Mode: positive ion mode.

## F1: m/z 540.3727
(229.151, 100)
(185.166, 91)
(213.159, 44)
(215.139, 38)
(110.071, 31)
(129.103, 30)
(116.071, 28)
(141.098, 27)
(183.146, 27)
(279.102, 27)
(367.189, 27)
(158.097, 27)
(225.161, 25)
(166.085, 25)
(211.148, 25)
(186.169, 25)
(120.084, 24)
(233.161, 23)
Low-mass fragments fit 116.071 C5H10NO2+. tR 274 s.

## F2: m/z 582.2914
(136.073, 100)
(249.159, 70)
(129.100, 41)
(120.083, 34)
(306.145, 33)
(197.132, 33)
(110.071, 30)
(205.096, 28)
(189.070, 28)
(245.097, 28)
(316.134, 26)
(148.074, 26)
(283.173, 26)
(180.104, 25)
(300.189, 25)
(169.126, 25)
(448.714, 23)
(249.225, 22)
Likely formula C30H39N5O7 ([M+H]+, ion C30H40N5O7+). This scan alone may not settle the call. tR 277 s.
Peak formulas, by exact mass: 110.071 = C5H8N3+; 148.074 = C9H10NO+; 189.070 = C15H9+; 197.132 = C15H17+; 205.096 = C11H13N2O2+; 249.159 = C14H21N2O2+; 300.189 = C14H26N3O4+; 316.134 = C21H18NO2+
Structure candidates for C30H39N5O7 [M+H]+, most likely first: 0.08 CCC(C)C(NC(=O)C(N)Cc1ccc(O)cc1)C(=O)NC(C(=O)NC(Cc1c[nH]c2ccccc12)C(=O)O)C(C)O (in silico); 0.05 CC(C)CC(NC(=O)C(N)Cc1ccc(O)cc1)C(=O)NC(C(=O)NC(Cc1c[nH]c2ccccc12)C(=O)O)C(C)O (in silico); 0.87 none of these

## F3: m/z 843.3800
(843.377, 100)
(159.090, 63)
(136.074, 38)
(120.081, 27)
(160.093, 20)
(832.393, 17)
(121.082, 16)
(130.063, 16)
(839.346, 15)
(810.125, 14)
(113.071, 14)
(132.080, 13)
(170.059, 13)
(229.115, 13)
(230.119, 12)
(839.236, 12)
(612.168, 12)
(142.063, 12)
Tentative composition C46H51N8O8+. tR 278 s.
Peak formulas, by exact mass: 113.071 = C5H9N2O+; 120.081 = C8H10N+; 132.080 = C9H10N+; 136.074 = C6H8N4+•; 159.090 = C10H11N2+; 170.059 = C11H8NO+; 843.377 = C46H51N8O8+ (precursor)

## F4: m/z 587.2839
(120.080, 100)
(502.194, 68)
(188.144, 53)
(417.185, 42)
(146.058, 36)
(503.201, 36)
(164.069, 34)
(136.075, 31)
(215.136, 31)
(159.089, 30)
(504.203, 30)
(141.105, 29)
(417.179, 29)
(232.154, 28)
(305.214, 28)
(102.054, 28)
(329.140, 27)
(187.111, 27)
Likely formula C33H38N4O6 ([M+H]+, ion C33H39N4O6+). This scan alone may not settle the call. tR 278 s.
Peak formulas, by exact mass: 102.054 = C4H8NO2+; 120.080 = C8H10N+; 136.075 = C8H10NO+; 187.111 = C13H15O+; 232.154 = C11H22NO4+; 305.214 = C22H27N+•; 417.179 = C25H25N2O4+; 417.185 = C30H25O2+; 502.194 = C28H28N3O6+ (loss of C5H11N); 503.201 = C28H29N3O6+•; 504.203 = C32H28N2O4+•

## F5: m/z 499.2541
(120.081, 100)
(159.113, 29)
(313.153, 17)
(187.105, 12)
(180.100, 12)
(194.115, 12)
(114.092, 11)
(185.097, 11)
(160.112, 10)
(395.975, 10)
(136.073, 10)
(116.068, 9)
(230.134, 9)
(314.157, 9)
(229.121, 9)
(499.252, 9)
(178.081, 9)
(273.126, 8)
Tentative composition C26H35N4O6+. tR 280 s.
Peak formulas, by exact mass: 120.081 = C8H10N+; 159.113 = C7H15N2O2+; 160.112 = C11H14N+; 178.081 = C5H12N3O4+; 180.100 = C10H14NO2+; 229.121 = C15H17O2+; 273.126 = C20H17O+; 313.153 = C18H21N2O3+; 499.252 = C26H35N4O6+ (precursor)

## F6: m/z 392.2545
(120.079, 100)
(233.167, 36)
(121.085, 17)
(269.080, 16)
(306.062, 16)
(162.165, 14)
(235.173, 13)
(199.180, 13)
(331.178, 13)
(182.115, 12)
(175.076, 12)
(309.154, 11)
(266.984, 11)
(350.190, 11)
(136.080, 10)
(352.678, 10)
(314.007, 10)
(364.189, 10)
Tentative composition C21H34N3O4+. This scan alone may not settle the call. tR 281 s.

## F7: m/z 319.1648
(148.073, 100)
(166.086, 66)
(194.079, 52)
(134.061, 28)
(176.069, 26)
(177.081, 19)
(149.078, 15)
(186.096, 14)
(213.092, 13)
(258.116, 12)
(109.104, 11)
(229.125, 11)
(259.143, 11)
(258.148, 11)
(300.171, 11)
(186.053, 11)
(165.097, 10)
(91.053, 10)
Likely formula C17H22N2O4 ([M+H]+, ion C17H23N2O4+). tR 289 s.
Peak formulas, by exact mass: 91.053 = C7H7+; 166.086 = C9H12NO2+; 176.069 = C10H10NO2+; 194.079 = C10H12NO3+; 258.148 = C16H20NO2+ (loss of CH3NO2); 259.143 = C15H19N2O2+ (loss of C2H4O2)

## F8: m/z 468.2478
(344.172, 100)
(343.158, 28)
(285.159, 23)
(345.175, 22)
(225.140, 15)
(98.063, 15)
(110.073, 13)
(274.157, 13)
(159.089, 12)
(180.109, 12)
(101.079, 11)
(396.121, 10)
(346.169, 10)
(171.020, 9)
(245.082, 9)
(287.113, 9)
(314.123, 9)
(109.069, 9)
Unknown. tR 294 s.

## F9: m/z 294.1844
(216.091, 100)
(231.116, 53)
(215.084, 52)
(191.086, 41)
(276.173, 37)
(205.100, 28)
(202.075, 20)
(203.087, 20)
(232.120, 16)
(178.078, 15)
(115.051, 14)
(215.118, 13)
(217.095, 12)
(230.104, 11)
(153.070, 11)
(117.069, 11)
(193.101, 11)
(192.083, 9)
Composition C20H24NO+; not identified further. Much of the strong signal is not assigned to this ion. tR 295 s.

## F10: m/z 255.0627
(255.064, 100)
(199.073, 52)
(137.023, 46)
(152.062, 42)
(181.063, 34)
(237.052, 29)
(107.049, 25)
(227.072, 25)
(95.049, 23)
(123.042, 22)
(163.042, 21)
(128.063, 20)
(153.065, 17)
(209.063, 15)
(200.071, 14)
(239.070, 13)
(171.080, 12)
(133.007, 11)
Tentative composition C13H12NaO4+. tR 300 s.
Peak formulas, by exact mass: 95.049 = C6H7O+; 107.049 = C7H7O+; 123.042 = C7H7O2+; 137.023 = C7H5O3+; 152.062 = C12H8+•; 171.080 = C12H11O+ (loss of CHNaO3); 181.063 = C13H9O+ (loss of H3NaO3); 199.073 = C11H12NaO2+ (loss of C2O2); 237.052 = C13H10NaO3+ (loss of H2O); 255.064 = C13H12NaO4+ (precursor)

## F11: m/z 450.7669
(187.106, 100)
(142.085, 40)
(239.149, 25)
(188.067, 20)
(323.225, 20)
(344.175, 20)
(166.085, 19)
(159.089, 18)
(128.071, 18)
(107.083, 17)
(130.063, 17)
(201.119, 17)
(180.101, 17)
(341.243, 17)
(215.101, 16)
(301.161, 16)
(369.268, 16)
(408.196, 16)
Low-mass fragments fit 128.071 C6H10NO2+. tR 311 s.

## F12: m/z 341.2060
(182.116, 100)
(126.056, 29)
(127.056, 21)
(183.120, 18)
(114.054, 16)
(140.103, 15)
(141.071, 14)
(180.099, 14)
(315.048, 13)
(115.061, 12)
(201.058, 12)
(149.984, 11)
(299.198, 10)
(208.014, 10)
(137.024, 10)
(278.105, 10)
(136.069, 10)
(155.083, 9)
Tentative composition C17H29N2O5+. tR 328 s.

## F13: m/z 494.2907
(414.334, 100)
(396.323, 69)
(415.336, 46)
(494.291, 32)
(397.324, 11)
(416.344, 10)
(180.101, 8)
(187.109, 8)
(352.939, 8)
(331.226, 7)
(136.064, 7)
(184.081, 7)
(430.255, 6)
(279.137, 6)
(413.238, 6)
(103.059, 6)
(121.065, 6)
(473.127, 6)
Likely formula C27H43NO5S ([M+H]+, ion C27H44NO5S+). This scan alone may not settle the call. tR 333 s.
Peak formulas, by exact mass: 121.065 = C8H9O+; 180.101 = C10H14NO2+; 331.226 = C21H31O3+; 396.323 = C27H42NO+ (loss of H2O4S); 414.334 = C27H44NO2+ (loss of SO3); 430.255 = C25H36NO5+ (loss of C2H8S); 494.291 = C27H44NO5S+ (precursor)

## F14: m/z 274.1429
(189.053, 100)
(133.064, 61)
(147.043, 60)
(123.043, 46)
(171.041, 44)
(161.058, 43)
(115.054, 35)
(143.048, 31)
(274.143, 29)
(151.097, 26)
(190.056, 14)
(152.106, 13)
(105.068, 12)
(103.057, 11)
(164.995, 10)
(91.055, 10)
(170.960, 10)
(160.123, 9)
Tentatively O=C(C=CC=Cc1ccc(O)c(O)c1)N1CCCCC1 (C16H19NO3, [M+H]+). tR 337 s.
Peak formulas, by exact mass: 91.055 = C7H7+; 115.054 = C9H7+; 123.043 = C7H7O2+; 133.064 = C9H9O+; 143.048 = C10H7O+; 147.043 = C9H7O2+; 151.097 = C9H13NO+•; 152.106 = C9H14NO+; 189.053 = C11H9O3+ (loss of C5H11N); 274.143 = C16H20NO3+ (precursor)
Structure candidates for C16H19NO3 [M+H]+, most likely first: 0.61 O=C(C=CC=Cc1ccc(O)c(O)c1)N1CCCCC1; 0.03 O=C(C=CC=Cc1cccc(O)c1O)N1CCCCC1 (in silico); 0.36 none of these

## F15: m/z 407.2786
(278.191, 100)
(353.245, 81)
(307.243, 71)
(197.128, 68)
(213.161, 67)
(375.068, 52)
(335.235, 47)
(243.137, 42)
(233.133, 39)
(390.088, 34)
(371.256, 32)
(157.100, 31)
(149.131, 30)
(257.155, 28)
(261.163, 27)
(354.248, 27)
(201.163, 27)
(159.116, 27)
Composition C24H39O5+; not identified further. Much of the strong signal is not assigned to this ion. tR 347 s.

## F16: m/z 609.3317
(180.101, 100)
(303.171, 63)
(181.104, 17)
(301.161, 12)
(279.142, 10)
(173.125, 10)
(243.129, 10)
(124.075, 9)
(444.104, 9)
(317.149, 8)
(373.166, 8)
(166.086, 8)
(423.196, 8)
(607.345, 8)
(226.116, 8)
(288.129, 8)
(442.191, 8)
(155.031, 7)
Tentative composition C33H45N4O7+. This scan alone may not settle the call. tR 353 s.
Peak formulas, by exact mass: 124.075 = C7H10NO+; 166.086 = C9H12NO2+; 180.101 = C10H14NO2+; 243.129 = C6H19N4O6+; 279.142 = C12H23O7+; 303.171 = C17H23N2O3+; 317.149 = C17H21N2O4+
Structure candidates for C33H44N4O7 [M+H]+, most likely first: 0.16 CCC1=C(C)C(Cc2[nH]c(Cc3[nH]c(CC4NC(=O)C(C)=C4CCO)c(C)c3CCC(=O)O)c(CCC(=O)O)c2C)NC1=O; 0.84 none of these

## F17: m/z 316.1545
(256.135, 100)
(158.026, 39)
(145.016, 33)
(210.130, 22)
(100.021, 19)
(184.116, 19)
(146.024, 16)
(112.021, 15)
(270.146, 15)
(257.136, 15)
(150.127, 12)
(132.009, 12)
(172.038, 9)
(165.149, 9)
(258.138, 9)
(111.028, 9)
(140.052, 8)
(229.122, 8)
Low-mass fragments fit 150.127 C10H16N+. tR 356 s.

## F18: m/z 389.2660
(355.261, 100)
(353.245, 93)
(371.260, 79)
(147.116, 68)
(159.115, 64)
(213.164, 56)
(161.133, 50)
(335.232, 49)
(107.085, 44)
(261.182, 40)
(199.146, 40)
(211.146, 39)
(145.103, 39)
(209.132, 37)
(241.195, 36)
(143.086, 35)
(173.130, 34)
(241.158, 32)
Likely formula C24H36O4 ([M+H]+, ion C24H37O4+). tR 368 s.

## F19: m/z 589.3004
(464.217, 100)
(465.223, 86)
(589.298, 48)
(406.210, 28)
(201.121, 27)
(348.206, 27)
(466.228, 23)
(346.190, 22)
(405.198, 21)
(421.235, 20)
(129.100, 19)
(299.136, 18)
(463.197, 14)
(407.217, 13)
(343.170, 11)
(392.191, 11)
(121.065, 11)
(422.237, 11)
Likely formula C33H40N4O6 ([M+H]+, ion C33H41N4O6+). tR 369 s.
Peak formulas, by exact mass: 121.065 = C8H9O+; 201.121 = C9H17N2O3+; 343.170 = C24H23O2+; 346.190 = C22H24N3O+; 348.206 = C22H26N3O+; 392.191 = C20H28N2O6+•; 405.198 = C21H29N2O6+; 406.210 = C24H28N3O3+; 422.237 = C22H34N2O6+•; 464.217 = C26H30N3O5+; 465.223 = C28H33O6+; 589.298 = C33H41N4O6+ (precursor)
Structure candidates for C33H40N4O6 [M+H]+, most likely first: 0.13 CC=C1C(=CC2=NC(=Cc3[nH]c(CC4NC(=O)C(CC)=C4C)c(C)c3CCC(=O)O)C(CCC(=O)O)=C2C)NC(=O)C1C (in silico); 0.87 none of these

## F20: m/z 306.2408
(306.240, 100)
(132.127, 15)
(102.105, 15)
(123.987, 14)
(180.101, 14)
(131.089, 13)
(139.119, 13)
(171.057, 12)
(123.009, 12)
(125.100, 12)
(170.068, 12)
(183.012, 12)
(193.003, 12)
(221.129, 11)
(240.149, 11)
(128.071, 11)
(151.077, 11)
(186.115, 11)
Tentative composition C19H32NO2+. This scan alone may not settle the call. Much of the strong signal is not assigned to this ion. tR 372 s.

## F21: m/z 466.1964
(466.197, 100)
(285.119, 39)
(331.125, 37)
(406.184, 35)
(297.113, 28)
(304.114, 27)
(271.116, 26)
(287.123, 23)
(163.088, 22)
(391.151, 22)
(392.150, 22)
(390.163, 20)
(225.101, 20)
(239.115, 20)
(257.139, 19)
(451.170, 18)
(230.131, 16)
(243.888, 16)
Tentative composition C25H28N3O6+. This scan alone may not settle the call. tR 374 s.
Peak formulas, by exact mass: 225.101 = C14H13N2O+; 239.115 = C12H17NO4+•; 257.139 = C13H21O5+; 271.116 = C13H19O6+; 285.119 = C13H19NO6+•; 287.123 = C12H19N2O6+; 390.163 = C19H24N3O6+ (loss of C6H4); 391.151 = C24H23O5+ (loss of CH5N3O); 392.150 = C23H22NO5+ (loss of C2H6N2O); 451.170 = C24H25N3O6+•; 466.197 = C25H28N3O6+ (precursor)
Structure candidates for C25H27N3O6 [M+H]+, most likely first: 0.17 Uroerythrin, C=CC1=C(C)C(=O)N=C1C=c1[nH]c(=Cc2[nH]c(O)c(C)c2CCC(=O)O)c(CCC(=O)O)c1C; 0.06 C=CC1=C(C)C(C=c2[nH]c(=Cc3[nH]c(O)c(C)c3CCC(=O)O)c(CCC(=O)O)c2C)=NC1=O; 0.05 C=CC1=C(C)C(=O)NC1=Cc1[nH]c(C=C2NC(=O)C(C)=C2CCC(=O)O)c(CCC(=O)O)c1C; 0.04 C=CC1=C(C)C(=Cc2[nH]c(C=C3NC(=O)C(C)=C3CCC(=O)O)c(CCC(=O)O)c2C)NC1=O; 0.03 C=Cc1c(C=c2[nH]c(=CC3=NC(=O)C(C)=C3CCC(=O)O)c(CCC(=O)O)c2C)[nH]c(O)c1C; 0.65 none of these

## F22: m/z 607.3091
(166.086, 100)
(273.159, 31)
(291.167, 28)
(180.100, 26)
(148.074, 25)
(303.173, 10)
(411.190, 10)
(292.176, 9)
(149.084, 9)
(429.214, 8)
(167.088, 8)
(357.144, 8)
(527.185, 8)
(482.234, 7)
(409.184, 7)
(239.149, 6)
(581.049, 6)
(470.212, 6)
Tentative composition C33H43N4O7+. Likely class: Tetrapyrroles and derivatives. tR 384 s.
Peak formulas, by exact mass: 148.074 = C9H10NO+; 166.086 = C9H12NO2+; 180.100 = C10H14NO2+; 273.159 = C16H21N2O2+; 303.173 = C22H23O+; 357.144 = C19H21N2O5+; 409.184 = C22H25N4O4+; 411.190 = C23H27N2O5+; 470.212 = C26H32NO7+

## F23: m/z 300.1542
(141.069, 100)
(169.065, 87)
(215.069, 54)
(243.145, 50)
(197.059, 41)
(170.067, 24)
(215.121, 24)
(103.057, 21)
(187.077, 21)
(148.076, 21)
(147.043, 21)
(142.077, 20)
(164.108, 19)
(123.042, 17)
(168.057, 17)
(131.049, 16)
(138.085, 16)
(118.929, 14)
Ranked ion formulas (unconfirmed): C13H22N3O5+ 0.09. tR 384 s.

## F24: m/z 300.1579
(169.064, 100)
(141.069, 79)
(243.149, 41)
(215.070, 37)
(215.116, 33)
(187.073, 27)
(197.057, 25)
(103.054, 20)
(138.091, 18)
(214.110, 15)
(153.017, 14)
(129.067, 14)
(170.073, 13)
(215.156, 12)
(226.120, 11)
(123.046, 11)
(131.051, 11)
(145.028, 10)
Likely formula C18H21NO3 ([M+H]+, ion C18H22NO3+). tR 385 s.
Peak formulas, by exact mass: 103.054 = C8H7+; 138.091 = C8H12NO+; 141.069 = C11H9+; 145.028 = C9H5O2+; 169.064 = C12H9O+; 170.073 = C12H10O+•; 187.073 = C12H11O2+; 215.070 = C13H11O3+ (loss of C5H11N); 226.120 = C15H16NO+ (loss of C3H6O2)

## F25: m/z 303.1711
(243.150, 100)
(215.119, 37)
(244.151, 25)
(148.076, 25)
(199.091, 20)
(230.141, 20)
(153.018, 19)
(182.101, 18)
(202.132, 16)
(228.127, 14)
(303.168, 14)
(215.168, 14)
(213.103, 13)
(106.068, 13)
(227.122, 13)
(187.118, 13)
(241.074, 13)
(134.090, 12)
Tentative composition C17H23N2O3+. This scan alone may not settle the call. tR 389 s.

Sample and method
The study covers: Homo sapiens, Rattus norvegicus
MS platform: maXis
Preparation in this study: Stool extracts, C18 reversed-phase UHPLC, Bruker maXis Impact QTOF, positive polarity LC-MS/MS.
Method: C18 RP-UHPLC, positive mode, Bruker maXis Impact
Material: stool
Study: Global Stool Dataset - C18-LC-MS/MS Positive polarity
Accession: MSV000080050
